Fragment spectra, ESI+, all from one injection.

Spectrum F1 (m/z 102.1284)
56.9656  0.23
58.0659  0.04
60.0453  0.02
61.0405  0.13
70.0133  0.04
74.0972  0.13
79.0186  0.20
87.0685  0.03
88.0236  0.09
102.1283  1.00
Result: Ion formula probably C6H16N+. RT 35.2 min.

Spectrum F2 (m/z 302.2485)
70.0660  0.06 "C4H8N+"
72.0815  0.18 "C4H10N+"
98.0607  0.76 "C5H8NO+"
121.1016  0.10 "C9H13+ (loss of C11H19NO)"
126.0918  0.12 "C7H12NO+ (loss of C13H20)"
133.1017  0.06 "C10H13+ (loss of C10H19NO)"
140.1074  0.10 "C8H14NO+ (loss of C12H18)"
163.1485  0.11 "C12H19+ (loss of C8H13NO)"
261.1107  0.07
302.2483  1.00 "precursor"
Result: A weak lead: FA 16:4 amide of pyrrolidine, C20H31NO, [M+H]+. Estimated probability 0.61. RT 35.4 min.

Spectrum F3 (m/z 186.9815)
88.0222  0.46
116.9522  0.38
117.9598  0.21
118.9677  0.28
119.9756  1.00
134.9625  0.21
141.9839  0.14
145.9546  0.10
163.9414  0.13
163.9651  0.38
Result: Reads as inorganic or metal-containing ion. Estimated probability 0.80. RT 35.4 min.

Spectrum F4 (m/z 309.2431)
59.0501  0.18 "C3H7O+"
71.0863  0.29 "C5H11+"
81.0706  0.16 "C6H9+"
93.0705  0.21 "C7H9+"
95.0862  0.12 "C7H11+"
99.0810  0.37 "C6H11O+"
121.1017  0.21 "C9H13+ (loss of C10H20O3)"
135.1171  0.30 "C10H15+ (loss of C9H18O3)"
179.1434  1.00 "C12H19O+ (loss of C7H14O2)"
277.2168  0.75 "C18H29O2+ (loss of CH4O)"
Result: A weak lead: FA 18:3;O methyl ester, C19H32O3, [M+H]+. Estimated probability 0.64. RT 35.4 min.

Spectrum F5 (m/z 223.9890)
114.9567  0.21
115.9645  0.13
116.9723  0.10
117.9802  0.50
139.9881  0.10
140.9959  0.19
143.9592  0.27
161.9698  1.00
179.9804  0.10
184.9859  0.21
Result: Reads as inorganic or metal-containing ion. Estimated probability 0.80. RT 35.4 min.

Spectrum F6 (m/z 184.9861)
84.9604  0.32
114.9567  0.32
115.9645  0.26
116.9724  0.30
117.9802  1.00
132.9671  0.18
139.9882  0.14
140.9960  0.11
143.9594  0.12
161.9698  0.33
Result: Reads as inorganic or metal-containing ion. Estimated probability 0.80. RT 35.5 min.

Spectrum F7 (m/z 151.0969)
87.0045  0.06
89.0604  1.00 "C4H9O2+ (piece *CCOCCO)"
100.0250  0.09
105.0038  0.04
107.0707  0.04
110.0092  0.04
118.0351  0.04
128.0197  0.27
146.0299  0.05
151.0967  0.04 "precursor"
Result: [M+H]+ of C6H14O4, probably Triethylene glycol, OCCOCCOCCO. Class: Organooxygen compounds. Estimated probability 0.80. RT 35.5 min.
Structure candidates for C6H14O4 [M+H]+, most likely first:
  Triethylene glycol, OCCOCCOCCO 0.80
  something else 0.20

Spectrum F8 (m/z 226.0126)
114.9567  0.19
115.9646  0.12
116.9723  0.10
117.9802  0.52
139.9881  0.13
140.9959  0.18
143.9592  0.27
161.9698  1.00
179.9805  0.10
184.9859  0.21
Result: Reads as inorganic or metal-containing ion. Estimated probability 0.80. RT 35.5 min.

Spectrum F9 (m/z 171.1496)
72.0452  0.22 "C3H6NO+ (loss of C6H13N)"
72.0816  0.02 "C4H10N+ (loss of C5H9NO)"
83.0861  0.07 "C6H11+ (loss of C3H8N2O)"
88.9532  0.23
89.0716  0.50 "C3H9N2O+ (loss of C6H10)"
106.9638  0.04
130.1595  0.03
171.1494  1.00 "precursor"
Result: Tentatively 3-Cyclohexyl-1,1-dimethylurea, CN(C)C(=O)NC1CCCCC1 (C9H18N2O, [M+H]+). Estimated probability 0.55. RT 35.5 min.
Structure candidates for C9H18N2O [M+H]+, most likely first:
  3-Cyclohexyl-1,1-dimethylurea, CN(C)C(=O)NC1CCCCC1 0.55
  something else 0.45

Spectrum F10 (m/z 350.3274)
57.0707  0.13 "C4H9+"
71.0863  0.16 "C5H11+"
85.1019  0.12 "C6H13+"
89.0604  0.83
90.9773  0.03
107.0709  0.04 "C4H11O3+"
133.0862  0.24
151.0968  1.00 "C6H15O4+ (loss of C13H29N)"
333.3004  0.59 "C19H41O4+ (loss of NH3)"
Result: Tentatively 2-[2-(2-tridecoxyethoxy)ethoxy]ethanol, CCCCCCCCCCCCCOCCOCCOCCO or a related isomer (C19H40O4, [M+NH4]+). Class: Organooxygen compounds. Estimated probability 0.52. RT 35.5 min.
Structure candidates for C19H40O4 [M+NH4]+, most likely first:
  2-[2-(2-tridecoxyethoxy)ethoxy]ethanol, CCCCCCCCCCCCCOCCOCCOCCO 0.35
  2-[2-[2-(11-methyldodecoxy)ethoxy]ethoxy]ethanol, CC(C)CCCCCCCCCCOCCOCCOCCO 0.07
  something else 0.58

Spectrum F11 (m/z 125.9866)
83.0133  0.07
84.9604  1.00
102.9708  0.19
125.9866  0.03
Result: Reads as calcium adduct ion (CaC3H4NO2+). Estimated probability 0.65. RT 35.6 min.

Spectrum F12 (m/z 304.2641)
57.0707  0.40 "C4H9+"
67.0550  0.30 "C5H7+"
81.0706  0.29 "C6H9+"
93.0705  0.24 "C7H9+"
107.0860  0.24 "C8H11+ (loss of C12H23NO)"
121.1016  0.65 "C9H13+ (loss of C11H21NO)"
135.1171  0.38 "C10H15+ (loss of C10H19NO)"
163.1484  0.38 "C12H19+ (loss of C8H15NO)"
205.1955  0.29 "C15H25+ (loss of C5H9NO)"
304.2643  1.00 "precursor"
Result: A weak lead: FA 16:4 amide of isobutylamine, C20H33NO, [M+H]+. Estimated probability 0.54. RT 35.6 min.

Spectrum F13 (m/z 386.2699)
57.0707  0.05 "C4H9+"
74.0972  0.07 "C4H12N+"
81.0706  0.05 "C6H9+"
86.0971  0.34 "C5H12N+"
95.0863  0.05 "C7H11+"
135.0443  0.83 "C8H7O2+"
161.0600  0.14 "C10H9O2+"
175.0755  0.06 "C11H11O2+"
313.1801  0.38 "C20H25O3+ (loss of C4H11N)"
386.2694  1.00 "precursor"
Result: Tentatively CC(C)CNC(=O)C=CCCCCCCCCC=Cc1ccc2c(c1)OCO2 or a related isomer (C24H35NO3, [M+H]+). Class: Benzodioxoles. Estimated probability 0.54. RT 35.6 min.
Structure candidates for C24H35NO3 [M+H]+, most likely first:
  CC(C)CNC(=O)C=CCCCCCCCCC=Cc1ccc2c(c1)OCO2 0.54
  something else 0.46

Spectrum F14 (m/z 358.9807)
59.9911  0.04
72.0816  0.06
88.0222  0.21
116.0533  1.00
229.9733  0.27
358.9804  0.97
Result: Reads as aluminium adduct ion (AlC15H8O7S+). Estimated probability 0.62. RT 35.6 min.

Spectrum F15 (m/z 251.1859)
57.0344  0.05 "C3H5O+ (loss of C9H22O4)"
59.0500  1.00 "C3H7O+ (loss of C9H20O4)"
117.0915  0.29 "C6H13O2+ (loss of C6H14O3)"
175.1328  0.04
234.1210  0.04
251.1855  0.05 "precursor"
Result: Tentatively Tetrapropylene glycol, CC(O)COC(C)COC(C)COC(C)CO or a related isomer (C12H26O5, [M+H]+). Class: Organooxygen compounds. Estimated probability 0.51. RT 35.7 min.
Structure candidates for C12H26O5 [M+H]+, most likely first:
  Tetrapropylene glycol, CC(O)COC(C)COC(C)COC(C)CO 0.33
  CC(O)COCC(C)OC(C)COCC(C)O 0.07
  1-[2-[2-(2-hydroxypropoxy)propoxy]propoxy]propan-2-ol, CC(O)COCC(C)OCC(C)OCC(C)O 0.06
  3-[3-[3-(3-hydroxypropoxy)propoxy]propoxy]propan-1-ol, OCCCOCCCOCCCOCCCO 0.04
  something else 0.50

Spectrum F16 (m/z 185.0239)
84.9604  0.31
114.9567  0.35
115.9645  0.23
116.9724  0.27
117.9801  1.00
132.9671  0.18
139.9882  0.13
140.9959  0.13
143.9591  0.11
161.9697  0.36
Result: Reads as inorganic or metal-containing ion. Estimated probability 0.80. RT 35.7 min.

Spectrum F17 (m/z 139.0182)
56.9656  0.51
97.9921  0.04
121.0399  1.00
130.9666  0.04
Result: Reads as calcium adduct ion (CaC4H7N2O+). Estimated probability 0.92. RT 35.8 min.

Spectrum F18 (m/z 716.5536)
73.0656  0.03
87.0447  0.06 "C4H7O2+"
89.0604  1.00 "C4H9O2+"
131.0705  0.04
133.0862  0.74 "C6H13O3+"
177.1123  0.21 "C8H17O4+"
503.3073  0.33 "C22H47O12+"
716.5532  0.17 "precursor"
Result: C36H78NO12+; most likely C36H74O12 as [M+NH4]+. No structure assigned. Class: Organooxygen compounds. Estimated probability 0.77. RT 35.9 min.
Structure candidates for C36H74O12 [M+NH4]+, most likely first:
  CCCCCCCCCCCCCCOCCOCCOCCOCCOCCOCCOCCOCCOCCOCCOCCO 0.46
  something else 0.54

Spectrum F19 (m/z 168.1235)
84.9604  0.59
85.9637  0.12
89.0604  1.00 "C4H9O2+ (loss of C2H9NO2)"
102.9709  0.09
107.0708  0.05 "C4H11O3+ (loss of C2H7NO)"
126.9724  0.08
133.0862  0.09 "C6H13O3+ (loss of H2O + NH3)"
144.9830  0.03
145.0005  0.03
151.0968  0.58 "C6H15O4+ (loss of NH3)"
Result: Tentatively Triethylene glycol, OCCOCCOCCO or a related isomer (C6H14O4, [M+NH4]+). Class: Organooxygen compounds. Estimated probability 0.53. RT 35.9 min.
Structure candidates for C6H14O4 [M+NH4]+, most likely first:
  Triethylene glycol, OCCOCCOCCO 0.49
  something else 0.51

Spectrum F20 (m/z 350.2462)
71.0862  0.03 "C5H11+"
85.1017  0.02 "C6H13+"
89.0604  0.16
90.9773  0.03
133.0863  0.03
151.0967  0.33
333.3005  0.06
350.2459  1.00 "precursor"
Result: A weak lead: FA 18:5 amide of pyrrolidine, C22H33NO, [M+Na]+. This ion alone may not settle the call. Estimated probability 0.66. RT 36.0 min.

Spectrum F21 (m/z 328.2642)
55.0551  0.04 "C4H7+"
67.0550  0.05 "C5H7+"
70.0659  0.04 "C4H8N+"
72.0816  0.13 "C4H10N+"
81.0706  0.04 "C6H9+"
98.0606  0.45 "C5H8NO+"
119.0859  0.05 "C9H11+"
126.0917  0.07 "C7H12NO+"
133.1015  0.04 "C10H13+ (loss of C12H21NO)"
328.2639  1.00 "precursor"
Result: A weak lead: FA 18:5 amide of pyrrolidine, C22H33NO, [M+H]+. Estimated probability 0.70. RT 36.0 min.

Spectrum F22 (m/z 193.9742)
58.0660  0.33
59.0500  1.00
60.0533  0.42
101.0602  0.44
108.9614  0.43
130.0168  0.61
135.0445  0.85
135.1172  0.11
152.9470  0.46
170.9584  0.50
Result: Not annotated. RT 36.0 min.

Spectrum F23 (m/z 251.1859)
57.0344  0.08 "C3H5O+ (loss of C9H22O4)"
59.0500  1.00 "C3H7O+ (loss of C9H20O4)"
117.0914  0.31 "C6H13O2+ (loss of C6H14O3)"
175.1327  0.03
234.1205  0.06
251.1852  0.04 "precursor"
Result: Tentatively Tetrapropylene glycol, CC(O)COC(C)COC(C)COC(C)CO or a related isomer (C12H26O5, [M+H]+). Class: Organooxygen compounds. Estimated probability 0.52. RT 36.1 min.
Structure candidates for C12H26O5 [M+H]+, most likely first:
  Tetrapropylene glycol, CC(O)COC(C)COC(C)COC(C)CO 0.33
  CC(O)COCC(C)OC(C)COCC(C)O 0.07
  1-[2-[2-(2-hydroxypropoxy)propoxy]propoxy]propan-2-ol, CC(O)COCC(C)OCC(C)OCC(C)O 0.06
  3-[3-[3-(3-hydroxypropoxy)propoxy]propoxy]propan-1-ol, OCCCOCCCOCCCOCCCO 0.04
  something else 0.50

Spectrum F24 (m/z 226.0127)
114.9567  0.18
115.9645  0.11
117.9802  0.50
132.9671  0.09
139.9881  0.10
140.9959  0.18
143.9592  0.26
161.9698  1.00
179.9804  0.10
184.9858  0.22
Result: Reads as inorganic or metal-containing ion. Estimated probability 0.80. RT 36.1 min.

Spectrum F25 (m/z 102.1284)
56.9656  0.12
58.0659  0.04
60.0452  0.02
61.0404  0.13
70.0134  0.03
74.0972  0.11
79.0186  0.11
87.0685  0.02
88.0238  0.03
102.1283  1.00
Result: Ion formula probably C6H16N+. RT 36.1 min.

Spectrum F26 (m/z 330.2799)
57.0707  0.26 "C4H9+"
67.0550  0.28 "C5H7+"
81.0706  0.30 "C6H9+"
91.0549  0.29 "C7H7+"
93.0706  0.27 "C7H9+"
95.0862  0.25 "C7H11+"
119.0860  0.25 "C9H11+"
121.1015  0.31 "C9H13+"
133.1015  0.28 "C10H13+ (loss of C12H23NO)"
330.2795  1.00 "precursor"
Result: Ion formula C22H36NO+; adduct and structure open. Estimated probability 0.99. RT 36.2 min.

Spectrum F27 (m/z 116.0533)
57.0707  0.10 "C4H9+ (loss of CHNS)"
58.0660  0.08 "C3H8N+ (loss of C2H2S)"
59.9911  0.44 "CH2NS+ (loss of C4H8)"
60.0452  1.00
70.0659  0.11 "C4H8N+ (loss of CH2S)"
72.0815  0.06 "C4H10N+ (loss of CS)"
83.9944  0.03
88.0222  0.74 "C3H6NS+ (loss of C2H4)"
92.9996  0.17
116.0530  0.07 "precursor"
Result: Ion formula C5H10NS+; adduct and structure open. May be an in-source fragment. Estimated probability 0.97. RT 36.2 min.

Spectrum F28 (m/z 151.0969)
87.0046  0.05
89.0604  1.00 "C4H9O2+ (piece *CCOCCO)"
100.0249  0.07
110.0093  0.03
128.0196  0.25
Result: [M+H]+ of C6H14O4, probably Triethylene glycol, OCCOCCOCCO. Class: Organooxygen compounds. Estimated probability 0.79. RT 36.2 min.
Structure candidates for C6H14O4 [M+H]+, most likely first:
  Triethylene glycol, OCCOCCOCCO 0.79
  something else 0.21

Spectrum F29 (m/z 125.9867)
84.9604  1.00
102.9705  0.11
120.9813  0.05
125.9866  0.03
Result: Reads as calcium adduct ion (CaC3H4NO2+). Estimated probability 0.65. RT 36.3 min.

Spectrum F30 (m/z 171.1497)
72.0452  0.29 "C3H6NO+ (loss of C6H13N)"
72.0815  0.03 "C4H10N+ (loss of C5H9NO)"
83.0862  0.08 "C6H11+ (loss of C3H8N2O)"
88.9532  0.22
89.0716  0.55 "C3H9N2O+ (loss of C6H10)"
106.9635  0.03
130.1593  0.04
171.1495  1.00 "precursor"
Result: Tentatively 3-Cyclohexyl-1,1-dimethylurea, CN(C)C(=O)NC1CCCCC1 (C9H18N2O, [M+H]+). Estimated probability 0.55. RT 36.3 min.
Structure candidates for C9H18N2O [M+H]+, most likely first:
  3-Cyclohexyl-1,1-dimethylurea, CN(C)C(=O)NC1CCCCC1 0.55
  something else 0.45

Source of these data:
Source: Piper sarmentosum
Mass spectrometer: Q Exactive
Study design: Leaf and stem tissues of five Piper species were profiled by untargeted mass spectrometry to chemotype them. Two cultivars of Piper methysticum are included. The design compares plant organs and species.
Material: stem
Project: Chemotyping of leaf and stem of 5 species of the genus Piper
